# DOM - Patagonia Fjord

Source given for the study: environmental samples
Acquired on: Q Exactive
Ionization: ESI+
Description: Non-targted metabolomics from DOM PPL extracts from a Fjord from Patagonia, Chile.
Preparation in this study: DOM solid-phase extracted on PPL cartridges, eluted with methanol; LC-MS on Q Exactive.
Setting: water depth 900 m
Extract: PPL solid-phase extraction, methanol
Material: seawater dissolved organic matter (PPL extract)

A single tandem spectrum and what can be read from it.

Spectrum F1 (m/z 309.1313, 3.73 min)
strong (>30%): 309.131 [C14H22NaO6+ precursor]
medium (5-30%): 109.065 [C7H9O+] 121.065 171.081 [C12H11O+] 229.122 247.133
weak (<5%): 93.070 [C7H9+] 95.049 [C6H7O+] 97.065 [C6H9O+] 99.044 [C5H7O2+] 105.070 [C8H9+] 107.086 [C8H11+] 111.081 [C7H11O+] 119.086 [C9H11+] 123.080 135.080 145.101 147.081 [C10H11O+] 149.096 157.101 [C12H13+] 159.081 [C11H11O+] 161.096 [C11H13O+] 165.091 [C10H13O2+] 171.117 [C13H15+] 173.096 [C12H13O+] 175.112 [C12H15O+] 187.112 [C13H15O+] 189.091 [C12H13O2+] 191.107 [C12H15O2+] 211.112 245.117 251.089 [C11H16NaO5+ (C3H6O lost)] 273.114 273.146 291.123 291.161
ID: Ion formula C14H22NaO6+; adduct and structure open. This ion alone may not settle the call. Confidence 0.91.
